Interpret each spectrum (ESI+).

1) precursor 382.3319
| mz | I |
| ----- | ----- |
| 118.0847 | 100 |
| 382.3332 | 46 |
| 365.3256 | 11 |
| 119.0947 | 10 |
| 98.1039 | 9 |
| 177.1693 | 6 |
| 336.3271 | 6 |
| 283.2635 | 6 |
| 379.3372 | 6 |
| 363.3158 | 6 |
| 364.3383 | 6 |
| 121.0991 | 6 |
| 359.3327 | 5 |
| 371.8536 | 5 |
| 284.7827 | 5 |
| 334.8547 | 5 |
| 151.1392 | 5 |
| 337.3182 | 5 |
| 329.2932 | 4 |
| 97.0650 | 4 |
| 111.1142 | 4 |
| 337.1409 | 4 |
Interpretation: Composition C23H44NO3+; not identified further. This scan alone may not settle the call. Some main peaks are unassigned, so the spectrum may be mixed. RT 7.5 min.

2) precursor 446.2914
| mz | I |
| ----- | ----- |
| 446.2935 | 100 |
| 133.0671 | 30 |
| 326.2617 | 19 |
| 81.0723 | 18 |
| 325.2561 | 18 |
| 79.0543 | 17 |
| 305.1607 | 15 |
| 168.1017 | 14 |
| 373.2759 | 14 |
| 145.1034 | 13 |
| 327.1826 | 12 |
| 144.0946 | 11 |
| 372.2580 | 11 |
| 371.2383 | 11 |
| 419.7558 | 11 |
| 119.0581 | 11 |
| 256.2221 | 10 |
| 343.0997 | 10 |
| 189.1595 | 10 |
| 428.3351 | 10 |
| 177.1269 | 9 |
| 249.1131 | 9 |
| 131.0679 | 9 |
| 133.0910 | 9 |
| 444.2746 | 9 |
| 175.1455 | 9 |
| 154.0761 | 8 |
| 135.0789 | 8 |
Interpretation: Fragments with one fitting formula: 79.0543 C6H7+. RT 4.7 min.

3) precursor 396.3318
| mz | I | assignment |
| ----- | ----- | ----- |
| 379.3044 | 100 | C20H43O6+ |
| 89.0599 | 21 | C4H9O2+ |
| 133.0856 | 17 | C6H13O3+ |
| 239.1481 | 11 | C10H23O6+ |
| 380.3130 | 11 |  |
| 185.1936 | 9 |  |
| 195.1444 | 7 |  |
| 221.1552 | 6 |  |
| 337.2369 | 6 |  |
| 147.0630 | 6 |  |
| 215.1848 | 5 |  |
| 229.2213 | 5 |  |
| 79.0554 | 5 |  |
| 143.0949 | 5 |  |
| 87.0453 | 5 |  |
| 186.1887 | 5 |  |
| 157.1104 | 4 |  |
| 396.3299 | 4 | C20H46NO6+ (precursor) |
| 177.1103 | 4 |  |
| 186.0522 | 4 |  |
| 135.1031 | 4 |  |
| 249.1765 | 4 |  |
| 335.8377 | 4 |  |
| 373.2344 | 4 |  |
| 273.2373 | 4 |  |
| 155.0698 | 4 |  |
| 379.1855 | 3 |  |
| 353.2754 | 3 |  |
Interpretation: [M+NH4]+ of C20H42O6; a weak lead is 2-[2-[2-[2-(2-decoxyethoxy)ethoxy]ethoxy]ethoxy]ethanol, CCCCCCCCCCOCCOCCOCCOCCOCCO or something close to it. This scan alone may not settle the call. RT 6.0 min.
Structure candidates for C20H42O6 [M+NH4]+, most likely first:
- 2-[2-[2-[2-(2-decoxyethoxy)ethoxy]ethoxy]ethoxy]ethanol, CCCCCCCCCCOCCOCCOCCOCCOCCO, p=0.52
- CCCCC(C)CCCCOCCOCCOCCOCCOCCO, p=0.06
- CCCCCC(CCC)COCCOCCOCCOCCOCCO, p=0.04
- not listed, p=0.38

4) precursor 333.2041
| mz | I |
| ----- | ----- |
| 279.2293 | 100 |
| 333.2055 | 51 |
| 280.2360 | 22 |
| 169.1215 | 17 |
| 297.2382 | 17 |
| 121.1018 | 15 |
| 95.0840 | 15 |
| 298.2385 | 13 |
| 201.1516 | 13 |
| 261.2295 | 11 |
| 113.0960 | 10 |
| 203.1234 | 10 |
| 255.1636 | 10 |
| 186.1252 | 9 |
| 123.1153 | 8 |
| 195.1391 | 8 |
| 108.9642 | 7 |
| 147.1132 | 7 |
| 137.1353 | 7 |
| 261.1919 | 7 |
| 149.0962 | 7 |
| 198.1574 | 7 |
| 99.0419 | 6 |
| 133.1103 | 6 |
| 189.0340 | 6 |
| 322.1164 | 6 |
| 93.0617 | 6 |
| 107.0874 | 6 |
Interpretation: Ion formula probably C20H29O4+. This scan alone may not settle the call. Some main peaks are unassigned, so the spectrum may be mixed. RT 4.9 min.

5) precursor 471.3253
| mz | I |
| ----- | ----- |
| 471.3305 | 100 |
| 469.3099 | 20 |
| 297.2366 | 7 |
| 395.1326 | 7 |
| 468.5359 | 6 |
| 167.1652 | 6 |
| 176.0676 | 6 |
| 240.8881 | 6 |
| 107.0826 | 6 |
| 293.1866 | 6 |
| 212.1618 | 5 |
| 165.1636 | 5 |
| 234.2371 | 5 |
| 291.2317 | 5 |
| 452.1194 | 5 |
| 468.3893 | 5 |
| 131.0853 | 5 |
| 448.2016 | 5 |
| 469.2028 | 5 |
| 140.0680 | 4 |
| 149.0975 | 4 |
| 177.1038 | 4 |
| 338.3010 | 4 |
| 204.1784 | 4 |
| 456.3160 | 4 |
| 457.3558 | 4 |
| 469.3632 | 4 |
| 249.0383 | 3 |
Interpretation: Fragments with one fitting formula: 165.1636 C12H21+, 131.0853 C10H11+. RT 7.3 min.

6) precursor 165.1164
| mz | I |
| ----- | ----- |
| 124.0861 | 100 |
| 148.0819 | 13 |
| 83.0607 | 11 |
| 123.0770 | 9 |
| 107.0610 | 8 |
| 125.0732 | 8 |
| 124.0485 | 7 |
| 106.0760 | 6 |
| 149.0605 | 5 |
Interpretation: Unknown. RT 9.9 min.

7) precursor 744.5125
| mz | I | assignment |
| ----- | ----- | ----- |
| 227.2004 | 100 | C14H27O2+ |
| 744.5105 | 92 | C36H74NO14+ (precursor) |
| 87.0441 | 27 | C4H7O2+ |
| 741.4648 | 16 |  |
| 228.2021 | 16 |  |
| 89.0595 | 12 | C4H9O2+ |
| 133.0838 | 12 |  |
| 147.1192 | 9 |  |
| 131.0727 | 8 |  |
| 503.3381 | 8 |  |
| 741.3943 | 7 |  |
| 177.1104 | 7 |  |
| 135.1143 | 6 |  |
| 683.4021 | 5 |  |
| 740.9346 | 5 |  |
| 742.4415 | 4 |  |
| 673.4183 | 4 |  |
| 740.4514 | 4 |  |
| 431.3215 | 4 |  |
| 623.3686 | 4 |  |
| 173.1330 | 4 |  |
| 88.0474 | 4 |  |
| 373.2666 | 4 |  |
| 671.3951 | 4 |  |
| 165.0963 | 4 |  |
| 371.2845 | 4 |  |
| 443.3179 | 4 |  |
| 215.1297 | 3 |  |
Interpretation: [M+NH4]+ of C36H70O14; a weak lead is CCCCCCCCCCCC(=O)OCCOCCOCCOCCOCCOCCOCCOCCOCCOCCOCCOC(C)=O or something close to it. This scan alone may not settle the call. RT 6.8 min.
Structure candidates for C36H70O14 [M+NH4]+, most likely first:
- CCCCCCCCCCCC(=O)OCCOCCOCCOCCOCCOCCOCCOCCOCCOCCOCCOC(C)=O, p=0.66
- not listed, p=0.34

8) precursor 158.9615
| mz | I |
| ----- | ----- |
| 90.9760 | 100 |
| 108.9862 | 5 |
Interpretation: Likely inorganic or metal-containing ion. RT 10.1 min.

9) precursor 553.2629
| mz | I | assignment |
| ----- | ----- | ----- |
| 553.2604 | 100 | C26H42NaO11+ (precursor) |
| 173.1313 | 46 | C13H17+ |
| 493.2440 | 18 | C26H37O9+ |
| 373.1972 | 14 | C20H30NaO5+ |
| 473.2384 | 13 | C23H37O10+ |
| 174.1344 | 12 |  |
| 117.0707 | 11 |  |
| 231.1738 | 10 | C16H23O+ |
| 495.2300 | 9 |  |
| 433.2210 | 9 |  |
| 157.1026 | 9 |  |
| 233.1521 | 8 |  |
| 551.2493 | 8 |  |
| 434.2176 | 6 |  |
| 145.1019 | 6 |  |
| 159.1206 | 5 |  |
| 131.0868 | 5 |  |
| 496.2323 | 5 |  |
| 201.1272 | 5 | C14H17O+ |
| 166.0897 | 3 |  |
| 234.1554 | 3 |  |
| 475.2447 | 3 |  |
| 313.1790 | 3 |  |
| 374.8004 | 3 |  |
| 171.1240 | 3 |  |
| 113.0736 | 3 |  |
| 147.1179 | 3 |  |
| 491.2312 | 3 |  |
Interpretation: Ion formula probably C26H42NaO11+. This scan alone may not settle the call. RT 5.3 min.

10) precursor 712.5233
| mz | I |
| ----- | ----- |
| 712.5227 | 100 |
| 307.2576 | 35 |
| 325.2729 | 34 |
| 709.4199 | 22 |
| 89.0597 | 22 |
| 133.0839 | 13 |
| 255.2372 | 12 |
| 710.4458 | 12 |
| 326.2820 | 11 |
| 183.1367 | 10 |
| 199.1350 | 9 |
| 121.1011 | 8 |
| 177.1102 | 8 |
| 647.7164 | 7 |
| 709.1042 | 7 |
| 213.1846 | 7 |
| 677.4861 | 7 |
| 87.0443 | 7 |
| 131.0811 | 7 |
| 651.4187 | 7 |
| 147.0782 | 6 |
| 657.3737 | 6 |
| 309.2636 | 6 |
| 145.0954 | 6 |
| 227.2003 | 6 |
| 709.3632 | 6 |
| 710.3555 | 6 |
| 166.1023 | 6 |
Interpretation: Ion formula probably C36H74NO12+. This scan alone may not settle the call. RT 6.8 min.

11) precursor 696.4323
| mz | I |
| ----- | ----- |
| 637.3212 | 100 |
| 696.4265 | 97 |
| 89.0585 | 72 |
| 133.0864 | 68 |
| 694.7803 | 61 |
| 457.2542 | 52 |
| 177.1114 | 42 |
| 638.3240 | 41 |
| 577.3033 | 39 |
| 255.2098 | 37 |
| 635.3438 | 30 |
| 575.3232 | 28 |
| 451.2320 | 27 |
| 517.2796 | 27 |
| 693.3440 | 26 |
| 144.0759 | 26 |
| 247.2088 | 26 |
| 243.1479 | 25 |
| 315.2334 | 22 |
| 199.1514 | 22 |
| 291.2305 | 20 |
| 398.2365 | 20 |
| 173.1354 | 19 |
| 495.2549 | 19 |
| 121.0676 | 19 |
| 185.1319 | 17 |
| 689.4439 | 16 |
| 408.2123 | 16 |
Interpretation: Fragments with one fitting formula: 144.0759 C5H10N3O2+, 133.0864 C6H13O3+, 89.0585 C4H9O2+. Commonly read as 133.0864 (polyethylene glycol unit), 89.0585 (polyethylene glycol unit), though other structures fit. RT 6.2 min.

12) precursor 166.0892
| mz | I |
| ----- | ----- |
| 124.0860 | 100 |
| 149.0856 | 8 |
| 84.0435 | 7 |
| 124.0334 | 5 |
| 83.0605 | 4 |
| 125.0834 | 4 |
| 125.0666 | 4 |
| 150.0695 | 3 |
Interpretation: No annotation. RT 9.4 min.

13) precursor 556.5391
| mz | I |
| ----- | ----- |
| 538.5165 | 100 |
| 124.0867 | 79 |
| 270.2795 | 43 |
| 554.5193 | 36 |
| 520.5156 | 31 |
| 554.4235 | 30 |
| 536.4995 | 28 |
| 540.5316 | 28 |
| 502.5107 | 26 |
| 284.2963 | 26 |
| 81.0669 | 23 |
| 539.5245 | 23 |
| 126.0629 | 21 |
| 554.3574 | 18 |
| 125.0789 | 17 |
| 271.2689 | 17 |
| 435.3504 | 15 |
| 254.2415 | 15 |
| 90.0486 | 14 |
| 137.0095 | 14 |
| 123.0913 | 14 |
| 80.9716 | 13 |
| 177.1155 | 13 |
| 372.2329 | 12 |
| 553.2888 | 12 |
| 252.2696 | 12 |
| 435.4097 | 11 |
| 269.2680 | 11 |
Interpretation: Losses from the precursor: 2 H2O to 520.5156. Fragments with one fitting formula: 123.0913 C7H11N2+. RT 9.4 min.

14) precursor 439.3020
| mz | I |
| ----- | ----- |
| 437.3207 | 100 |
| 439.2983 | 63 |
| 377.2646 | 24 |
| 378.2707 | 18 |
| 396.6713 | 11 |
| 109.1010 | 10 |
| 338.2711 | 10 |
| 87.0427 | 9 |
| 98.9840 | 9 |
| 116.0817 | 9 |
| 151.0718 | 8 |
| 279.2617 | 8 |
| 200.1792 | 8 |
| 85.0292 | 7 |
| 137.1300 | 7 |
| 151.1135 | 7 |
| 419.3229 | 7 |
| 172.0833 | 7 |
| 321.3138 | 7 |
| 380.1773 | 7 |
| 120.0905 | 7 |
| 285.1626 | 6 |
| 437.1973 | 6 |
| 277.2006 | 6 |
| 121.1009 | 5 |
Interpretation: Fragments with one fitting formula: 121.1009 C9H13+, 109.1010 C8H13+, 85.0292 C4H5O2+. RT 7.8 min.

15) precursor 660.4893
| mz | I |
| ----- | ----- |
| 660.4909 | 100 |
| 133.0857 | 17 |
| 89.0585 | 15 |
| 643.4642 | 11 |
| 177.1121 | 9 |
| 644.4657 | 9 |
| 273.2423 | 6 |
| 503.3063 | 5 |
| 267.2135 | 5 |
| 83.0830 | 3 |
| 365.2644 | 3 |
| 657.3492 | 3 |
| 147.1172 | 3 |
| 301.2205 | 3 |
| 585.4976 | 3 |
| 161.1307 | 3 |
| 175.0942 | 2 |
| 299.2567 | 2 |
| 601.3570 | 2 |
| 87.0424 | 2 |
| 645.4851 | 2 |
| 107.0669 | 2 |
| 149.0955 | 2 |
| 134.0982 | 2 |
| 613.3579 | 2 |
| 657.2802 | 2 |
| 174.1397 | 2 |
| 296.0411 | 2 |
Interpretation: Ion formula probably C32H70NO12+. RT 6.0 min.

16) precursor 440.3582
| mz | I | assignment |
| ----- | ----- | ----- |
| 423.3326 | 100 | C22H47O7+ |
| 177.1616 | 40 |  |
| 133.0853 | 33 | C6H13O3+ |
| 89.0592 | 29 | C4H9O2+ |
| 379.2119 | 27 |  |
| 440.3588 | 22 | C22H50NO7+ (precursor) |
| 283.1720 | 20 |  |
| 177.1091 | 13 |  |
| 424.3336 | 13 |  |
| 121.1002 | 13 | C9H13+ |
| 141.1649 | 8 |  |
| 438.2546 | 8 |  |
| 229.2141 | 8 |  |
| 284.1779 | 7 |  |
| 319.1899 | 6 |  |
| 85.1025 | 5 |  |
| 178.1667 | 5 |  |
| 135.1141 | 4 |  |
| 380.2082 | 4 |  |
| 381.2146 | 4 |  |
| 195.1776 | 4 |  |
| 149.1324 | 3 |  |
| 203.1750 | 3 |  |
| 93.0691 | 3 |  |
| 379.1546 | 2 |  |
| 79.0512 | 2 |  |
| 185.1908 | 2 |  |
| 95.0855 | 2 |  |
Interpretation: Ion formula probably C22H50NO7+. This scan alone may not settle the call. RT 6.0 min.
Structure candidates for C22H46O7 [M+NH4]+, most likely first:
- CCCCCCCCCCOCCOCCOCCOCCOCCOCCO, p=0.24
- CCCCCCC(CCC)OCCOCCOCCOCCOCCOCCO, p=0.05
- not listed, p=0.71

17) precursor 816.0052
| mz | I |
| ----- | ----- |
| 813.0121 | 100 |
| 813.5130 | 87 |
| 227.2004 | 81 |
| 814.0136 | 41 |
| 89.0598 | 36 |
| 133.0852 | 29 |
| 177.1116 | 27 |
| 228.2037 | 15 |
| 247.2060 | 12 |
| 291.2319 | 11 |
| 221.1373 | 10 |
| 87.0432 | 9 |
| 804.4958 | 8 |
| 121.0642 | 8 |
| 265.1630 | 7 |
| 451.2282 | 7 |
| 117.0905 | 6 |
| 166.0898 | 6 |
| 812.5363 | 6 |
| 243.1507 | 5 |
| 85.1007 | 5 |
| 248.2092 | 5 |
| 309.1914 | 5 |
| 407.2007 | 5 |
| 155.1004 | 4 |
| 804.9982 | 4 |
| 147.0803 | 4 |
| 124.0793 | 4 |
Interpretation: Fragments with one fitting formula: 89.0598 C4H9O2+, 87.0432 C4H7O2+, 85.1007 C6H13+. Commonly read as 89.0598 (polyethylene glycol unit), though other structures fit. RT 6.3 min.

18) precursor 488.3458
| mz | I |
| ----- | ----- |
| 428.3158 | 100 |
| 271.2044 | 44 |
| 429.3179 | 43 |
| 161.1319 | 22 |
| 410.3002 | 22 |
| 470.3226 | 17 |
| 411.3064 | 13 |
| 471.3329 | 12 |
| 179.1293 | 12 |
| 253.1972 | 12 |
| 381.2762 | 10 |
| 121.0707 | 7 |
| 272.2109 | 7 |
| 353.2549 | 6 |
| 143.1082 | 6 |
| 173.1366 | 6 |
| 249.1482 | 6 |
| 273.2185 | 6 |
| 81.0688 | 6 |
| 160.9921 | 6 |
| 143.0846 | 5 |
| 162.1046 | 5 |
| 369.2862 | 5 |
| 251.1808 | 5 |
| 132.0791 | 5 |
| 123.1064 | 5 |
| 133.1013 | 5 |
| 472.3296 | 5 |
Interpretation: Losses from the precursor: C6H6 to 410.3002. Fragments with one fitting formula: 161.1319 C12H17+, 143.0846 C11H11+. RT 4.7 min.

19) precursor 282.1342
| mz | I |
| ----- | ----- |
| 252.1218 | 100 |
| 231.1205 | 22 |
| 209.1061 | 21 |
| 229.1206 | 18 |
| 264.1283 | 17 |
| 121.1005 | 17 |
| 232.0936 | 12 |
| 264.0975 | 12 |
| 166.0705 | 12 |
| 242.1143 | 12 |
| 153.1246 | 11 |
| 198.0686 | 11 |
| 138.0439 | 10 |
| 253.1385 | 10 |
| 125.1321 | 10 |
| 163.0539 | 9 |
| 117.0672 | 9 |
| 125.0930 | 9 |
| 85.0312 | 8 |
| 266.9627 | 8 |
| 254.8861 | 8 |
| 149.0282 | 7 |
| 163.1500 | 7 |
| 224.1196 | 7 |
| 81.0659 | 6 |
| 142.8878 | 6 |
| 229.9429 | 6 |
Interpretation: Fragments with one fitting formula: 125.1321 C9H17+, 121.1005 C9H13+. Candidate ion formulas, none certain: C14H20NO5+ (score 0.13, explains 40%). RT 7.2 min.

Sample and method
Organism or sample type: Homo sapiens
MS platform: maXis
Study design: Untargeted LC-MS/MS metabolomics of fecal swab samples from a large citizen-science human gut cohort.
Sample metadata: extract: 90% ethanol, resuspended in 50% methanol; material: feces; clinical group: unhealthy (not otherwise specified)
Project: AmericanGut3K dataset
